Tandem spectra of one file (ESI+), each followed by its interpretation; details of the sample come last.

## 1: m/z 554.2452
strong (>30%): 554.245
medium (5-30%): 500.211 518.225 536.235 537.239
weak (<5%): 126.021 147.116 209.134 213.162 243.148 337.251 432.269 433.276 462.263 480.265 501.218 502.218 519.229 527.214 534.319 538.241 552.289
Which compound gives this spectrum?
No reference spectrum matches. Formula: undetermined. Losses from the precursor: H2O to 536.235, 2 H2O to 518.225, 3 H2O to 500.211. Retention time: 4.4 min.

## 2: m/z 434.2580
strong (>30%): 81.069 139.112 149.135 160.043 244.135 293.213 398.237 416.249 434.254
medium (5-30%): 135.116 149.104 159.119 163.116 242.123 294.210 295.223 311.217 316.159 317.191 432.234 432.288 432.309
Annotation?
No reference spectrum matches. Formula: undetermined. Losses from the precursor: H2O to 416.249, 2 H2O to 398.237. Retention time: 4.6 min.

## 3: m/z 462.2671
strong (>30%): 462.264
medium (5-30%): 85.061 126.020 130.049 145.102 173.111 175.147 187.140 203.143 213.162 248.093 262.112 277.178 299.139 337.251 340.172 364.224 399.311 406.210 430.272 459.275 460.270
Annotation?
Ion formula C26H40NO4S+; adduct and structure open. This scan alone may not settle the call. Estimated probability 0.94. Retention time: 4.5 min.
Assigned peaks: m/z 462.264 precursor | m/z 364.224 C24H30NO2+ (loss of C2H10O2S) | m/z 337.251 C24H33O+ | m/z 277.178 C17H25O3+ | m/z 262.112 C11H20NO4S+ | m/z 213.162 C16H21+ | m/z 203.143 C14H19O+ | m/z 175.147 C13H19+ | m/z 145.102 C11H13+ | m/z 130.049 C5H8NO3+ | m/z 126.020 C5H4NO3+

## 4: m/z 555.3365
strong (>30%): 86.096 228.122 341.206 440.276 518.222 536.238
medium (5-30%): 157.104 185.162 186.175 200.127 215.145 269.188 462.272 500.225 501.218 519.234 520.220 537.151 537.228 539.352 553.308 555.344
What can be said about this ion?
C27H47N4O8+; most likely C27H46N4O8 as [M+H]+. No structure assigned. Likely class: Carboxylic acids and derivatives. This scan alone may not settle the call. Estimated probability 0.88. Retention time: 4.6 min.
Assigned peaks: m/z 555.344 precursor | m/z 440.276 C22H38N3O6+ | m/z 228.122 C11H18NO4+ | m/z 215.145 C15H19O+ | m/z 200.127 C10H18NO3+ | m/z 86.096 C5H12N+

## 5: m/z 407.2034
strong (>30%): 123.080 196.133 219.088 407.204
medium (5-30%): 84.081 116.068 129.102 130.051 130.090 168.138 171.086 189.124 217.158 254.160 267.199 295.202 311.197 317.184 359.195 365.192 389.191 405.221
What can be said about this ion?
C18H35N2O4S2+; most likely C18H34N2O4S2 as [M+H]+. No structure assigned. Likely class: Carboxylic acids and derivatives. This scan alone may not settle the call. Estimated probability 0.83. Retention time: 4.4 min.
Ranked candidates for C18H34N2O4S2 [M+H]+: CSCCC(CCCCC(=O)NCCCCC(NC(C)=O)C(=O)O)SC (in silico), p=0.10 | other, p=0.90
Assigned peaks: m/z 407.204 precursor | m/z 389.191 C18H33N2O3S2+ (loss of H2O) | m/z 365.192 C16H33N2O3S2+ (loss of C2H2O) | m/z 254.160 C14H24NOS+ | m/z 219.088 C10H19OS2+ | m/z 217.158 C15H21O+ | m/z 196.133 C11H18NO2+ | m/z 189.124 C8H17N2O3+ | m/z 168.138 C10H18NO+ | m/z 130.051 C5H8NO3+ | m/z 129.102 C6H13N2O+ | m/z 123.080 C8H11O+ | m/z 84.081 C5H10N+

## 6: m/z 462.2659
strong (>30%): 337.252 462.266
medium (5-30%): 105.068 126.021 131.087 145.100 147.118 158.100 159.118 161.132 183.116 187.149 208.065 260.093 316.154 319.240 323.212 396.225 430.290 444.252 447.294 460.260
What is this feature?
Best ion formula, uncertain: C26H40NO4S+. This scan alone may not settle the call. Estimated probability 0.86. Retention time: 4.5 min.
Assigned peaks: m/z 462.266 precursor | m/z 444.252 C26H38NO3S+ (loss of H2O) | m/z 337.252 C24H33O+ | m/z 319.240 C24H31+ | m/z 316.154 C18H22NO4+ | m/z 208.065 C7H14NO4S+ | m/z 183.116 C14H15+ | m/z 161.132 C12H17+ | m/z 159.118 C12H15+ | m/z 158.100 C8H16NS+ | m/z 147.118 C11H15+ | m/z 145.100 C11H13+ | m/z 126.021 C2H8NO3S+ | m/z 105.068 C8H9+

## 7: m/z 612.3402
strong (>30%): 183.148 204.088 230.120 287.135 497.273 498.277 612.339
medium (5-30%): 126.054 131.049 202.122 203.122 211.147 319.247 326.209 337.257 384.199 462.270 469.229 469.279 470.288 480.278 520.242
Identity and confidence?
C32H46N5O7+; most likely C32H45N5O7 as [M+H]+. No structure assigned. Estimated probability 0.89. Retention time: 4.5 min.
Assigned peaks: m/z 612.339 precursor | m/z 520.242 C29H34N3O6+ (loss of C3H12N2O) | m/z 497.273 C27H37N4O5+ | m/z 469.279 C26H37N4O4+ | m/z 469.229 C26H33N2O6+ | m/z 287.135 C11H19N4O5+ | m/z 211.147 C16H19+ | m/z 202.122 C13H16NO+ | m/z 183.148 C10H19N2O+ | m/z 131.049 C9H7O+ | m/z 126.054 C6H8NO2+

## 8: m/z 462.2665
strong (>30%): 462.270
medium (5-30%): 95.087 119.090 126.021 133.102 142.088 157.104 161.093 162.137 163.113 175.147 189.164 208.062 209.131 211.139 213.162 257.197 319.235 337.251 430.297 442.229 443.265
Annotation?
Best ion formula, uncertain: C26H40NO4S+. This scan alone may not settle the call. Estimated probability 0.89. Retention time: 4.5 min.
Assigned peaks: m/z 462.270 precursor | m/z 430.297 C26H40NO4+ (loss of S) | m/z 337.251 C24H33O+ | m/z 213.162 C16H21+ | m/z 209.131 C16H17+ | m/z 189.164 C14H21+ | m/z 175.147 C13H19+ | m/z 163.113 C11H15O+ | m/z 157.104 C9H17S+ | m/z 133.102 C10H13+ | m/z 126.021 C2H8NO3S+ | m/z 119.090 C6H15S+ | m/z 95.087 C7H11+

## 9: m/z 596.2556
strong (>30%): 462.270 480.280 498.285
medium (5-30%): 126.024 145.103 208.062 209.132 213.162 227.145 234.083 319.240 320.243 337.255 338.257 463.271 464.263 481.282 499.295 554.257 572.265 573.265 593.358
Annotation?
Tentatively 3-Sulfocholyltaurine, CC(CCC(=O)NCCS(=O)(=O)O)C1CCC2C3C(O)CC4CC(OS(=O)(=O)O)CCC4(C)C3CC(O)C12C or a related isomer (C26H45NO10S2, [M+H]+). Likely class: Steroids and steroid derivatives. Estimated probability 0.51. Retention time: 4.6 min.
Ranked candidates for C26H45NO10S2 [M+H]+: 3-Sulfocholyltaurine, CC(CCC(=O)NCCS(=O)(=O)O)C1CCC2C3C(O)CC4CC(OS(=O)(=O)O)CCC4(C)C3CC(O)C12C, p=0.32 | CC(CCC(=O)NCCS(=O)(=O)O)C1CCC2C3C(OS(=O)(=O)O)CC4CC(O)CCC4(C)C3CC(O)C12C, p=0.07 | CC(CCC(=O)NCCS(=O)(=O)O)C1CCC2C3C(OS(=O)(=O)O)C(O)C4CC(O)CCC4(C)C3CCC12C, p=0.03 | other, p=0.58
Assigned peaks: m/z 498.285 C26H44NO6S+ (loss of H2O4S) | m/z 319.240 C24H31+ | m/z 213.162 C16H21+ | m/z 209.132 C16H17+ | m/z 145.103 C8H17S+

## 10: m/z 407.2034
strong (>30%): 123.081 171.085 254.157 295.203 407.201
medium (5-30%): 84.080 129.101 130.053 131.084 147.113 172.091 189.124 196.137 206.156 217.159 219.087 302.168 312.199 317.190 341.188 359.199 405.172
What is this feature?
C18H35N2O4S2+; most likely C18H34N2O4S2 as [M+H]+. No structure assigned. This scan alone may not settle the call. Estimated probability 0.85. Retention time: 4.4 min.
Ranked candidates for C18H34N2O4S2 [M+H]+: CSCCC(CCCCC(=O)NCCCCC(NC(C)=O)C(=O)O)SC (in silico), p=0.10 | other, p=0.90
Assigned peaks: m/z 407.201 precursor | m/z 359.199 C17H31N2O4S+ (loss of CH4S) | m/z 341.188 C17H29N2O3S+ (loss of CH6OS) | m/z 317.190 C15H29N2O3S+ (loss of C3H6OS) | m/z 312.199 C17H30NO2S+ (loss of CH5NO2S) | m/z 254.157 C14H24NOS+ | m/z 219.087 C10H19OS2+ | m/z 217.159 C15H21O+ | m/z 189.124 C8H17N2O3+ | m/z 171.085 C9H15OS+ | m/z 147.113 C6H15N2O2+ | m/z 131.084 C10H11+ | m/z 129.101 C6H13N2O+ | m/z 123.081 C8H11O+ | m/z 84.080 C5H10N+

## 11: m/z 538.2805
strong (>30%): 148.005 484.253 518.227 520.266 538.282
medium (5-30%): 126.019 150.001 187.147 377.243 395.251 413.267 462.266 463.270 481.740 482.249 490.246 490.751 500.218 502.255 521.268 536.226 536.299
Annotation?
Tentatively Taurocholic acid, CC(CCC(=O)NCCS(=O)(=O)O)C1CCC2C3C(O)CC4CC(O)CCC4(C)C3CC(O)C12C or a related isomer (C26H45NO7S, [M+Na]+). Likely class: Steroids and steroid derivatives. Estimated probability 0.58. Retention time: 4.4 min.
Assigned peaks: m/z 538.282 precursor | m/z 520.266 C26H43NNaO6S+ (loss of H2O) | m/z 482.249 C23H41NNaO6S+ (loss of C3H4O) | m/z 126.019 C5H4NO3+

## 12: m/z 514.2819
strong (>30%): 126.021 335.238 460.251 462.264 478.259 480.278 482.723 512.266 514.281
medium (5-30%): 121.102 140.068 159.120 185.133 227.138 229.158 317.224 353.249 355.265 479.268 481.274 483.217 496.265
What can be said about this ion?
C26H44NO7S+; most likely C26H43NO7S as [M+H]+. No structure assigned. Likely class: Steroids and steroid derivatives. Estimated probability 0.72. Retention time: 4.3 min.
Assigned peaks: m/z 514.281 precursor | m/z 478.259 C26H40NO5S+ (loss of 2 H2O) | m/z 460.251 C26H38NO4S+ (loss of 3 H2O) | m/z 317.224 C24H29+ | m/z 229.158 C16H21O+ | m/z 185.133 C14H17+ | m/z 159.120 C9H19S+ | m/z 126.021 C2H8NO3S+ | m/z 121.102 C9H13+

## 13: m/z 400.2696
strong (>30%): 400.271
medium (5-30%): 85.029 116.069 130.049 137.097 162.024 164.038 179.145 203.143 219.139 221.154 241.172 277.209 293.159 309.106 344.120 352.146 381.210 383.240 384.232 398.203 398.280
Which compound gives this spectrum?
Best ion formula, uncertain: C21H38NO6+. This scan alone may not settle the call. Retention time: 4.5 min.

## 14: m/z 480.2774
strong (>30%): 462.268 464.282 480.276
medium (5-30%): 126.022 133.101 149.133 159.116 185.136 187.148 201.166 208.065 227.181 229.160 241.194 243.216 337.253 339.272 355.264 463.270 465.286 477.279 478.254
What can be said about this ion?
Tentatively Taurocholic acid, CC(CCC(=O)NCCS(=O)(=O)O)C1CCC2C3C(O)CC4CC(O)CCC4(C)C3CC(O)C12C or a related isomer (C26H45NO7S, [M+H-2H2O]+). Estimated probability 0.66. Retention time: 4.5 min.
Assigned peaks: m/z 480.276 precursor | m/z 462.268 C26H40NO4S+ (loss of H2O) | m/z 339.272 C21H39OS+ | m/z 243.216 C15H31S+ | m/z 241.194 C18H25+ | m/z 208.065 C7H14NO4S+ | m/z 187.148 C14H19+ | m/z 185.136 C11H21S+ | m/z 159.116 C12H15+ | m/z 149.133 C11H17+ | m/z 133.101 C10H13+ | m/z 126.022 C2H8NO3S+

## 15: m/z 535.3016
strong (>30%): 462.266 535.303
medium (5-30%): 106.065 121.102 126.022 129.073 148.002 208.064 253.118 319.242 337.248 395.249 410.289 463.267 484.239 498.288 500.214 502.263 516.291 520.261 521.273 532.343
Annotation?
Best ion formula, uncertain: C25H47N2O8S+. This scan alone may not settle the call. Estimated probability 0.66. Retention time: 4.6 min.
Ranked candidates for C25H46N2O8S [M+H]+: C[N+](C)(C)CC(CC(=O)[O-])OC(=O)CCCCCCCC=CCCCCCC(=O)NCCS(=O)(=O)O (in silico), p=0.13 | other, p=0.87
Assigned peaks: m/z 535.303 precursor | m/z 337.248 C19H33N2O3+ | m/z 253.118 C12H17N2O4+ | m/z 208.064 C7H14NO4S+ | m/z 129.073 C7H13S+ | m/z 126.022 C2H8NO3S+ | m/z 121.102 C9H13+ | m/z 106.065 C7H8N+

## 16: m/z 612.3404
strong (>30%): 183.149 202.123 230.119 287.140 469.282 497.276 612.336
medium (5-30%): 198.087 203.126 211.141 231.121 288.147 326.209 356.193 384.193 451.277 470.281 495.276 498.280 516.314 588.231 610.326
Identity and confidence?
C32H46N5O7+; most likely C32H45N5O7 as [M+H]+. No structure assigned. Estimated probability 0.89. Retention time: 4.5 min.
Assigned peaks: m/z 612.336 precursor | m/z 516.314 C27H42N5O5+ (loss of C5H4O2) | m/z 497.276 C27H37N4O5+ | m/z 384.193 C21H26N3O4+ | m/z 230.119 C14H16NO2+ | m/z 211.141 C6H19N4O4+ | m/z 202.123 C13H16NO+ | m/z 198.087 C8H12N3O3+ | m/z 183.149 C10H19N2O+

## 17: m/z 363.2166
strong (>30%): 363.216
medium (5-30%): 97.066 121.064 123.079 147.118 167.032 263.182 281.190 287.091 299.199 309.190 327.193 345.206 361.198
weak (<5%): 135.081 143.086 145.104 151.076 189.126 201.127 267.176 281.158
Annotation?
Ion formula C21H31O5+; adduct and structure open. Estimated probability 1.00. Retention time: 4.3 min.
Assigned peaks: m/z 363.216 precursor | m/z 345.206 C21H29O4+ (loss of H2O) | m/z 327.193 C21H27O3+ (loss of 2 H2O) | m/z 299.199 C20H27O2+ (loss of CH2O2 + H2O) | m/z 281.190 C20H25O+ (loss of CH6O4) | m/z 267.176 C19H23O+ (loss of C2H8O4) | m/z 263.182 C20H23+ | m/z 201.127 C14H17O+ | m/z 189.126 C13H17O+ | m/z 167.032 C8H7O4+ | m/z 151.076 C9H11O2+ | m/z 147.118 C11H15+ | m/z 143.086 C11H11+ | m/z 135.081 C9H11O+ | m/z 123.079 C8H11O+ | m/z 121.064 C8H9O+ | m/z 97.066 C6H9O+

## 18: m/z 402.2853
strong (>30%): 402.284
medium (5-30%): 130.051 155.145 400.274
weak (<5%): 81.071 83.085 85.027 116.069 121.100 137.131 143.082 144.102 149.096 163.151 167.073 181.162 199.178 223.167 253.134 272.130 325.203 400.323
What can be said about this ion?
Ion formula C21H40NO6+; adduct and structure open. This scan alone may not settle the call. Retention time: 4.6 min.

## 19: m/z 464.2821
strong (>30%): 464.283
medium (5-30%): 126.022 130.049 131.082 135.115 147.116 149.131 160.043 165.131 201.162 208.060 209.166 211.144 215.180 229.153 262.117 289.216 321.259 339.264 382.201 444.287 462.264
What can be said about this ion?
Best ion formula, uncertain: C26H42NO4S+. Likely class: Steroids and steroid derivatives. Estimated probability 0.90. Retention time: 4.3 min.
Ranked candidates for C26H43NO5S [M+H-H2O]+: CC(CCC(=O)NCCS(=O)(=O)O)C1CCC2C3CC=C4CC(O)CCC4(C)C3CCC12C, p=0.11 | other, p=0.89
Assigned peaks: m/z 464.283 precursor | m/z 382.201 C20H32NO4S+ (loss of C6H10) | m/z 289.216 C19H29O2+ | m/z 215.180 C16H23+ | m/z 208.060 C10H10NO4+ | m/z 201.162 C15H21+ | m/z 160.043 C6H10NO2S+ | m/z 149.131 C11H17+ | m/z 147.116 C11H15+ | m/z 130.049 C5H8NO3+ | m/z 126.022 C2H8NO3S+

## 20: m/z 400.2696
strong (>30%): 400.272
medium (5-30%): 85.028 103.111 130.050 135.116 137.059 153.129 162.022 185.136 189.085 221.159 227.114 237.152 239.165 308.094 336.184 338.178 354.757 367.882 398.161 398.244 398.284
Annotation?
Best ion formula, uncertain: C21H38NO6+. This scan alone may not settle the call. Retention time: 4.6 min.

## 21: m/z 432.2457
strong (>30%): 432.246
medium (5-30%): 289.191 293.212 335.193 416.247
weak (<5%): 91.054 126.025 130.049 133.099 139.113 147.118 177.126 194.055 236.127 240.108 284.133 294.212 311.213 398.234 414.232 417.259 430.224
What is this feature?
C21H35N3NaO5+; most likely C21H35N3O5 as [M+Na]+. No structure assigned. Likely class: Carboxylic acids and derivatives. This ion alone may not settle the call. Estimated probability 0.88. Retention time: 4.3 min.
Assigned peaks: m/z 432.246 precursor | m/z 414.232 C21H33N3NaO4+ (loss of H2O) | m/z 311.213 C20H27N2O+ | m/z 294.212 C14H29N3NaO2+ | m/z 293.212 C18H29O3+ | m/z 147.118 C11H15+ | m/z 91.054 C7H7+

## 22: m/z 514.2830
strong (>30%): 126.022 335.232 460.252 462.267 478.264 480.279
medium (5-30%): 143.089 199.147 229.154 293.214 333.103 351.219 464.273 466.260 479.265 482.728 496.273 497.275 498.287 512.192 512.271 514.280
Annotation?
Best ion formula, uncertain: C26H44NO7S+. Likely class: Steroids and steroid derivatives. Estimated probability 0.84. Retention time: 4.3 min.
Assigned peaks: m/z 514.280 precursor | m/z 496.273 C26H42NO6S+ (loss of H2O) | m/z 478.264 C26H40NO5S+ (loss of 2 H2O) | m/z 466.260 C25H40NO5S+ (loss of CH4O2) | m/z 460.252 C26H38NO4S+ (loss of 3 H2O) | m/z 333.103 C14H21O7S+ | m/z 199.147 C15H19+ | m/z 143.089 C8H15S+ | m/z 126.022 C2H8NO3S+

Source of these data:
Species: Mus musculus
Instrument: maXis
Preparation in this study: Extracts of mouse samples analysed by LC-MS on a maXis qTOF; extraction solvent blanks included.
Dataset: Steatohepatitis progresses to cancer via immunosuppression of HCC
Tags: HCC, NAFLD, NASH
MassIVE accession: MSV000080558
